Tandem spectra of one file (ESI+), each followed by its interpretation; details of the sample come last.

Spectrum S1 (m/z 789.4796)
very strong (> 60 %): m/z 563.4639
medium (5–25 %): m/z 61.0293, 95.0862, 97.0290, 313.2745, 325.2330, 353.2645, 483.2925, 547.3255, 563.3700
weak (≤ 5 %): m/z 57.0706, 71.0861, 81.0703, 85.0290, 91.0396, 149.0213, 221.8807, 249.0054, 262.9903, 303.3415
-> C39H74NaO12S+; most likely C39H74O12S as [M+Na]+. No structure assigned. Class: Glycerolipids. (p = 0.77). tR 13.1 min.
Fragment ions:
57.0706 C4H9+
61.0293 C2H5O2+
81.0703 C6H9+
85.0290 C4H5O2+
91.0396 C3H7O3+
95.0862 C7H11+
97.0290 C5H5O2+
249.0054 C6H10NaO7S+
313.2745 C19H37O3+

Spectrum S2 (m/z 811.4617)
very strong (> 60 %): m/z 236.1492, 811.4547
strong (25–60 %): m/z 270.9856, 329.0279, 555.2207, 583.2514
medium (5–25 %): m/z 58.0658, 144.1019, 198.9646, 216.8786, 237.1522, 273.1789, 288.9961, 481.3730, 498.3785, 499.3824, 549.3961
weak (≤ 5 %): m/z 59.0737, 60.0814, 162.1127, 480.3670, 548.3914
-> Fragments with one fitting formula: 162.1127 C7H16NO3+, 144.1019 C7H14NO2+, 60.0814 C3H10N+. No formula scored well. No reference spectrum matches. tR 13.1 min.

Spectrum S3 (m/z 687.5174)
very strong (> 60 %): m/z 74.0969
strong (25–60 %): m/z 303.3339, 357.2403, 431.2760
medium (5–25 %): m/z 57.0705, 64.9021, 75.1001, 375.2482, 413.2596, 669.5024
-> Fragments with one fitting formula: 74.0969 C4H12N+, 57.0705 C4H9+. No formula scored well. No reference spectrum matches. tR 13.1 min.

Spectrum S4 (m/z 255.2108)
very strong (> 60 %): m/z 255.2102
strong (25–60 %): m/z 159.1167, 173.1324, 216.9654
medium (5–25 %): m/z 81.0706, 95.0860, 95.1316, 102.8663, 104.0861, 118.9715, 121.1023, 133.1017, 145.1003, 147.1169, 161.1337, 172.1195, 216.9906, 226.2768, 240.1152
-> Ion formula probably C19H27+. (p = 0.83). tR 13.2 min.
Fragment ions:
81.0706 C6H9+
95.0860 C7H11+
121.1023 C9H13+
133.1017 C10H13+
147.1169 C11H15+
159.1167 C12H15+ (loss of C7H12)
161.1337 C12H17+ (loss of C7H10)
173.1324 C13H17+ (loss of C6H10)
255.2102 C19H27+ (precursor)

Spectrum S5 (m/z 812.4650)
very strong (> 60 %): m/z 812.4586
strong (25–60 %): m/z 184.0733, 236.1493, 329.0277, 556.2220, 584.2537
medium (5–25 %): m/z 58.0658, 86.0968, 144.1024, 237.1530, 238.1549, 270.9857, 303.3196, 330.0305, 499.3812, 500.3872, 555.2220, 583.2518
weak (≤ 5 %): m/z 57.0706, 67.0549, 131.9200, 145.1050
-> Fragments with one fitting formula: 144.1024 C7H14NO2+, 86.0968 C5H12N+. No formula scored well. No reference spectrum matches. tR 13.3 min.

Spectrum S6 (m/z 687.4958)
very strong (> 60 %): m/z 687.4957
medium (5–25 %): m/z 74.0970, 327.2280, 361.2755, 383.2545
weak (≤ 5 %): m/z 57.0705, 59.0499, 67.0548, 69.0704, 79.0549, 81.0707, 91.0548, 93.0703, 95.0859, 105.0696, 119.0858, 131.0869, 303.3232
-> Fragments with one fitting formula: 119.0858 C9H11+, 95.0859 C7H11+, 93.0703 C7H9+, 91.0548 C7H7+, 79.0549 C6H7+, 74.0970 C4H12N+, 69.0704 C5H9+, 67.0548 C5H7+. Often a marker: 91.0548 (benzyl or tropylium); isomers are possible. No formula scored well. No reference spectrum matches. tR 13.3 min.

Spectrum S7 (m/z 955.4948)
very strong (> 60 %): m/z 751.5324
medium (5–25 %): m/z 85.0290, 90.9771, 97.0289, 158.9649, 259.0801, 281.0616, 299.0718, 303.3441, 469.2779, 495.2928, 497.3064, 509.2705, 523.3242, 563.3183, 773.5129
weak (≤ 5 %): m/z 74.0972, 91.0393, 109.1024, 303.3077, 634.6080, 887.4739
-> Fragments with one fitting formula: 97.0289 C5H5O2+, 85.0290 C4H5O2+. No formula scored well. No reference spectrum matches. tR 13.3 min.

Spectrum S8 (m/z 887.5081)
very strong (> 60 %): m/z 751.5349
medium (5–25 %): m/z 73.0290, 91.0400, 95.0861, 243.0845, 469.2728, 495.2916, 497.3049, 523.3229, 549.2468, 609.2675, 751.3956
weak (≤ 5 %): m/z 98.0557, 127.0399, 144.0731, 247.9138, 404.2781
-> Fragments with one fitting formula: 95.0861 C7H11+, 73.0290 C3H5O2+. No formula scored well. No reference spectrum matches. tR 13.3 min.

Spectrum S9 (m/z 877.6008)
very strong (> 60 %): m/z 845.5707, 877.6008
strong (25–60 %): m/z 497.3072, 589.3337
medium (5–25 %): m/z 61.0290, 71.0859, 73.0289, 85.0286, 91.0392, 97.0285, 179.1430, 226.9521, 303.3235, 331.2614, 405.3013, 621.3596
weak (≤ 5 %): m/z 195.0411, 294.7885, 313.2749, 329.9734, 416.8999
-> Fragments with one fitting formula: 97.0285 C5H5O2+, 91.0392 C3H7O3+, 85.0286 C4H5O2+, 73.0289 C3H5O2+, 71.0859 C5H11+, 61.0290 C2H5O2+. No formula scored well. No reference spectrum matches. tR 13.4 min.

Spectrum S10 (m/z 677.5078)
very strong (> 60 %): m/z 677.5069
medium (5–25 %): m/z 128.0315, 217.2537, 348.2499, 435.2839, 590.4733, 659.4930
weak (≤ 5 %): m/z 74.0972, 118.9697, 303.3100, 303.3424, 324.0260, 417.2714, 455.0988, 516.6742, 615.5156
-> Ion formula probably C37H70N2NaO7+. This spectrum alone may not be enough to confirm it. tR 13.4 min.

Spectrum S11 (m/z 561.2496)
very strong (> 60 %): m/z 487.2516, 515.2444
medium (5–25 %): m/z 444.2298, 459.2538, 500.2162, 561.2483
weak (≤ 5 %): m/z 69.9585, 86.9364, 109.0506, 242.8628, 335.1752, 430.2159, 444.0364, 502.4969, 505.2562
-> Ion formula probably C34H33N4O4+. (p = 0.66). tR 13.4 min.
Fragment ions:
487.2516 C32H31N4O+ (loss of C2H2O3)
515.2444 C33H31N4O2+ (loss of CH2O2)
561.2483 C34H33N4O4+ (precursor)

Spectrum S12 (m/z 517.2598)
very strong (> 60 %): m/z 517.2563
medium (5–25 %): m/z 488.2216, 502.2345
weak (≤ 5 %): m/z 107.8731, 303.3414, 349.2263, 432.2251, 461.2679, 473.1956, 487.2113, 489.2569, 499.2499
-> Tentative formulas, best first: C20H41N2O13+ 0.31. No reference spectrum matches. tR 13.5 min.

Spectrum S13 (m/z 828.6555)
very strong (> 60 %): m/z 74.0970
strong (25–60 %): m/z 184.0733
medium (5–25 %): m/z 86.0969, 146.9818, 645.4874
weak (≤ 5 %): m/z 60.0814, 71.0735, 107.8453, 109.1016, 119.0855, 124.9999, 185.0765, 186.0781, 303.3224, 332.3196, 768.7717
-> Fragments with one fitting formula: 86.0969 C5H12N+, 74.0970 C4H12N+. No formula scored well. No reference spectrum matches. tR 13.5 min.

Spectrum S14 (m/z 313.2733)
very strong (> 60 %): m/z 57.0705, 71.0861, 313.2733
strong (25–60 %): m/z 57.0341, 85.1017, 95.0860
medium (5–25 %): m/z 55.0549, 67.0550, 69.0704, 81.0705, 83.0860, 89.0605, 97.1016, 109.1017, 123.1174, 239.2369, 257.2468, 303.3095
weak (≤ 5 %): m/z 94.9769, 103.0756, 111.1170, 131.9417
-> Likely the lipid MG 16:0 (C19H38O4, [M+H-H2O]+). (p = 0.84). tR 13.5 min.
Fragment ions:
55.0549 C4H7+
57.0341 C3H5O+
57.0705 C4H9+
67.0550 C5H7+
69.0704 C5H9+
71.0861 C5H11+
81.0705 C6H9+
83.0860 C6H11+
85.1017 C6H13+
95.0860 C7H11+
97.1016 C7H13+
103.0756 C5H11O2+
109.1017 C8H13+
123.1174 C9H15+
239.2369 C16H31O+ (loss of C3H6O2)
313.2733 C19H37O3+ (precursor)

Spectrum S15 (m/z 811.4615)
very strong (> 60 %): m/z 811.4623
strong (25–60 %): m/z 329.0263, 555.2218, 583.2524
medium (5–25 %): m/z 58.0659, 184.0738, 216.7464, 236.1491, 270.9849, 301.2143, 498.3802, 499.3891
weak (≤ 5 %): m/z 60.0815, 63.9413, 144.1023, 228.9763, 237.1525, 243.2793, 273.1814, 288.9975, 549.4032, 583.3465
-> Fragments with one fitting formula: 144.1023 C7H14NO2+. No formula scored well. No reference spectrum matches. tR 13.6 min.

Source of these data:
Source given for the study: environmental samples
MS platform: Q Exactive HF
Preparation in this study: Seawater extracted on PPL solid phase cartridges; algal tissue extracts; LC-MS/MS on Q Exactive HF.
Setting: kelp forest site 1
Material: algal tissue extract
Data set: Non-targeted Metabolomics from Kelp Forest Dissolved Organic Matter
